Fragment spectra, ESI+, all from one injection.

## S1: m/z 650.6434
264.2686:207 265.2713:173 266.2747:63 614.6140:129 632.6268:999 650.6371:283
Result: Ion formula C42H84NO3+; adduct and structure open. This scan alone may not settle the call. Elutes at 503 s.

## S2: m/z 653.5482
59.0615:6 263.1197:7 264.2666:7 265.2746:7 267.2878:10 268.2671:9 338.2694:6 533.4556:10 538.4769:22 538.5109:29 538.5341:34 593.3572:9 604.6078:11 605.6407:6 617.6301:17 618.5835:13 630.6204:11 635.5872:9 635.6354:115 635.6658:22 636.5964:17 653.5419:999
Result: Reads as inorganic or metal-containing ion. Elutes at 505 s.

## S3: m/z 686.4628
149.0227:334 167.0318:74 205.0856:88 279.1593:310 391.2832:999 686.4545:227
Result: Tentative composition C40H64NO8+. This ion alone may not settle the call. Elutes at 512 s.
Annotated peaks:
  149.0227 = C8H5O3+
  205.0856 = C12H13O3+
  279.1593 = C16H23O4+
  391.2832 = C24H39O4+
  686.4545 = C40H64NO8+ precursor

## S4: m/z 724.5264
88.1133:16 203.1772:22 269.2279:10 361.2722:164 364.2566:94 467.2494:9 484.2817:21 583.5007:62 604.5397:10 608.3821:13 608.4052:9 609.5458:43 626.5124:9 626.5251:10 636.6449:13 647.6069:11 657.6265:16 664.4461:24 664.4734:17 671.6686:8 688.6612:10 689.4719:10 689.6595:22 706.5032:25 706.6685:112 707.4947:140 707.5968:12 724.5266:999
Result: Likely the lipid PE O-36:5 (C41H74NO7P, [M+H]+). Elutes at 513 s.
Annotated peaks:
  361.2722 = C23H37O3+
  484.2817 = C25H43NO6P+
  608.4052 = C34H59NO6P+ loss of C7H16O
  626.5251 = C37H73NO4P+ loss of C4H2O3
  664.4461 = C38H65O7P+•
  707.4947 = C41H72O7P+ loss of NH3
  724.5266 = C41H75NO7P+ precursor

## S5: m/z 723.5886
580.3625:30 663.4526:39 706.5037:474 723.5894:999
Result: Ion formula C45H80NaO5+; adduct and structure open. This ion alone may not settle the call. Elutes at 525 s.

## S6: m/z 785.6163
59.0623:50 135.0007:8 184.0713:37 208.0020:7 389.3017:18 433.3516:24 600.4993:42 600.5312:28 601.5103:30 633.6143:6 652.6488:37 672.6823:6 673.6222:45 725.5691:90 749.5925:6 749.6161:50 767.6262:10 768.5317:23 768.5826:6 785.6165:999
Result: Likely the lipid PC O-36:4 (C44H82NO7P, [M+NH4]+). Elutes at 531 s.
Annotated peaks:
  184.0713 = C9H12O4+•
  600.5312 = C39H70NO3+ loss of C5H16NO4P
  633.6143 = C42H81O3+ loss of C2H5N2O4P
  725.5691 = C42H80NO6P+•
  749.5925 = C44H82N2O5P+ loss of 2 H2O
  785.6165 = C44H86N2O7P+ precursor

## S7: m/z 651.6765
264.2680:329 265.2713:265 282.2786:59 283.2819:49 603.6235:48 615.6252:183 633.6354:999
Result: Tentative composition C42H87N2O2+. This ion alone may not settle the call. Some main peaks are unassigned, so the spectrum may be mixed. Elutes at 535 s.

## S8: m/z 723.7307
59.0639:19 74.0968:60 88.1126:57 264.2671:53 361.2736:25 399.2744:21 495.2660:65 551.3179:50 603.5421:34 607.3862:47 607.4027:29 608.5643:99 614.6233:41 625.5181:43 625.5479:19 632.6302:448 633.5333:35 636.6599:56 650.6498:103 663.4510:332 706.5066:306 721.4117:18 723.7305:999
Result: Small ions: 88.1126 C5H14N+, 74.0968 C4H12N+. Elutes at 535 s.

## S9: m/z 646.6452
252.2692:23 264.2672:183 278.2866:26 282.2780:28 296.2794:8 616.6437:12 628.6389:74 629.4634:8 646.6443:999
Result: Tentatively the lipid Cer 43:1;O2 (C43H85NO3, [M+H-H2O]+). Elutes at 547 s.
Annotated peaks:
  252.2692 = C17H34N+
  264.2672 = C18H34N+
  282.2780 = C18H36NO+
  628.6389 = C43H82NO+ loss of H2O
  646.6443 = C43H84NO2+ precursor

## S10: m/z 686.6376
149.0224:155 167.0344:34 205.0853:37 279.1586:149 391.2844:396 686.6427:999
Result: Tentative composition C43H85NNaO3+. This ion alone may not settle the call. Elutes at 548 s.

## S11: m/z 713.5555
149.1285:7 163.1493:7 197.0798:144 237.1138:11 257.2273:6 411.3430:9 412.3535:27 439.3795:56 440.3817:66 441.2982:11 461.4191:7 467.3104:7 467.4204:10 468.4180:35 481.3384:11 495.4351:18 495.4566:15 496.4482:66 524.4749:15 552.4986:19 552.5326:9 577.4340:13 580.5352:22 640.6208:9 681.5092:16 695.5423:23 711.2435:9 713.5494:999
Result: Tentative composition C48H73O4+. Elutes at 568 s.
Annotated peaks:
  197.0798 = C10H13O4+
  411.3430 = C25H47O4+
  441.2982 = C28H41O4+
  467.4204 = C33H55O+
  495.4566 = C35H59O+
  713.5494 = C48H73O4+ precursor

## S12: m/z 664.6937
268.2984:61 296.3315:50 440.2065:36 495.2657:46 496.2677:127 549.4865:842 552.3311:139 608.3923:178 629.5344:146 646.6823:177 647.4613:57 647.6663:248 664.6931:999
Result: Mass differences fit NH3 to 647.6663, H2O to 646.6823. Elutes at 579 s.

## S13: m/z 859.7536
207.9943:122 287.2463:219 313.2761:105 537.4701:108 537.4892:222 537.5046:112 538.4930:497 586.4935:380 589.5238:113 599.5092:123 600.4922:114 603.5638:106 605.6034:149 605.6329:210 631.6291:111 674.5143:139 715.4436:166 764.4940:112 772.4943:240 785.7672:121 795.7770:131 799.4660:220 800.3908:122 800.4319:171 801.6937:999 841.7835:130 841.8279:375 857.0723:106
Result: Tentative composition C54H100NO6+. The selected precursor is its M+1 isotope peak. Elutes at 614 s.

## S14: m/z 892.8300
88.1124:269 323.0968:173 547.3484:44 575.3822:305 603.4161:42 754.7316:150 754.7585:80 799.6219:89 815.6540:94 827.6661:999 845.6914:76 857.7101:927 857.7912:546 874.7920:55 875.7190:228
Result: Tentative composition C56H110NO6+. This scan alone may not settle the call. Elutes at 621 s.

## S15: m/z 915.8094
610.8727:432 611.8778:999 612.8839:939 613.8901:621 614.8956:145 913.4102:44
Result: Tentative composition C57H107N2O6+. This ion alone may not settle the call. Some main peaks are unassigned, so the spectrum may be mixed. Elutes at 624 s.

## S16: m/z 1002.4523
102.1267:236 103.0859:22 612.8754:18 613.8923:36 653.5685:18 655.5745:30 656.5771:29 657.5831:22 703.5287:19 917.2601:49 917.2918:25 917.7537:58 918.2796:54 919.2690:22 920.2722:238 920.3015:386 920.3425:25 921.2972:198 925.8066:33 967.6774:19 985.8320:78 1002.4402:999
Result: Small ions: 103.0859 C4H11N2O+, 102.1267 C6H16N+. Elutes at 627 s.

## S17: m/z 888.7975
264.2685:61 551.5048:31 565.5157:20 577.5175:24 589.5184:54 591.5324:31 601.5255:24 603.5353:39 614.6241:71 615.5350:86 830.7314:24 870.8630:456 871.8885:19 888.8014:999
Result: Ion formula C56H106NO6+; adduct and structure open. Elutes at 634 s.

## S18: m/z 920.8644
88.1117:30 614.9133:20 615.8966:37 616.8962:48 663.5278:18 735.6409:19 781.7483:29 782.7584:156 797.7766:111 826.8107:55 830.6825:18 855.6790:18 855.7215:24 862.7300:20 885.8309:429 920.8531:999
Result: Tentative composition C58H114NO6+. Elutes at 637 s.

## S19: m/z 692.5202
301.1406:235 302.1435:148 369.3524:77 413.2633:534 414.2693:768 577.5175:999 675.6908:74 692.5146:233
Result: Tentative composition C37H75NO8P+. Likely class: Glycerophospholipids. Elutes at 644 s.
Annotated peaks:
  369.3524 = C27H45+
  413.2633 = C19H42O7P+
  692.5146 = C37H75NO8P+ precursor

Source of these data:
Organism or sample type: Mus musculus
Treatment: BSA (control)
Genotype: RAGE knockout
Method: QTOF positive mode
Material: macrophages
Data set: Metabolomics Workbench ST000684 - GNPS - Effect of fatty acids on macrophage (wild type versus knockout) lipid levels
